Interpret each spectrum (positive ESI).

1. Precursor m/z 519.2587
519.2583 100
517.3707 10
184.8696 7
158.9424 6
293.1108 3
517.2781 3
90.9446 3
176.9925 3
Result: Tentative composition C26H40NaO9+. This scan alone may not settle the call. It comes off at 9.2 min.

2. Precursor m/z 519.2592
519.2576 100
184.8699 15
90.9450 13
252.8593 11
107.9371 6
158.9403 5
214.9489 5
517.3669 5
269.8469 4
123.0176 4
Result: Tentative composition C26H40NaO9+. This scan alone may not settle the call. It comes off at 9.2 min.

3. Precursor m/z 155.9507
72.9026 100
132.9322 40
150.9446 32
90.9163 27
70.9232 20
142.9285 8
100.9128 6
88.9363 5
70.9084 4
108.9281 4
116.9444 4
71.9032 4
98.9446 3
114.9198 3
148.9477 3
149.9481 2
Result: Reads as inorganic or metal-containing ion. It comes off at 9.5 min.

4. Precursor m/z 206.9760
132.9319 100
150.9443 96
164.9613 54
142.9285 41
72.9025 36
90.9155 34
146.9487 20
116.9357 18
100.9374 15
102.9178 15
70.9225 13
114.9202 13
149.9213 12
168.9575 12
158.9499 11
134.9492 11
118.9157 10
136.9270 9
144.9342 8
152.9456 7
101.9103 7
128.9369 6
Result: Reads as inorganic or metal-containing ion. It comes off at 9.5 min.

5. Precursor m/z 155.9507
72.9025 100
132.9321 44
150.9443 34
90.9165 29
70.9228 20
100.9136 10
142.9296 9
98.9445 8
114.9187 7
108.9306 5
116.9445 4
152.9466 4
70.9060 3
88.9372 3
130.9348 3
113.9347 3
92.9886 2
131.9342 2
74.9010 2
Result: Reads as inorganic or metal-containing ion. It comes off at 9.5 min.

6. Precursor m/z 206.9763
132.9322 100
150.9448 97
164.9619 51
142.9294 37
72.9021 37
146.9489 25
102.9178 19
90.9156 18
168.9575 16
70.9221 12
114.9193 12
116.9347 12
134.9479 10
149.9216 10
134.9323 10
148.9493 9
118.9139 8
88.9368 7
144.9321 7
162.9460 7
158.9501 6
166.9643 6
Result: Reads as inorganic or metal-containing ion. It comes off at 9.5 min.

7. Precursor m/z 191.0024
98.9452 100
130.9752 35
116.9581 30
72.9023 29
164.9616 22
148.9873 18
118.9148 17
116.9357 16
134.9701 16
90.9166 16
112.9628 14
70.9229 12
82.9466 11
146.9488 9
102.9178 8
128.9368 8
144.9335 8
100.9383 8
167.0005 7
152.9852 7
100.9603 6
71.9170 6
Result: Reads as inorganic or metal-containing ion. It comes off at 9.5 min.

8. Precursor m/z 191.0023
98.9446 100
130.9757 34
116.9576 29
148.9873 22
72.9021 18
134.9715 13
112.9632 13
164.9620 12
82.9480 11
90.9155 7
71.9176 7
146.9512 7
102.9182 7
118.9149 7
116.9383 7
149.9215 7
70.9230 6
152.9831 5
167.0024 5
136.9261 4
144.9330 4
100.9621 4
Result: Reads as inorganic or metal-containing ion. It comes off at 9.5 min.

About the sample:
Species named by the depositors: Skin microbe isolates
Instrument: impact HD
Preparation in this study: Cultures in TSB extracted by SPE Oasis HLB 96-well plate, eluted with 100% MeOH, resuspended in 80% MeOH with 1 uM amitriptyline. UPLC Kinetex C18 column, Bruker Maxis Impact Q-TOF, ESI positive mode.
Medium: TSB
Material: culture extract of skin isolate
Setting: human skin isolate
Extract: SPE HLB, 100% MeOH elution
Data set: Human Skin Microbiome Isolates
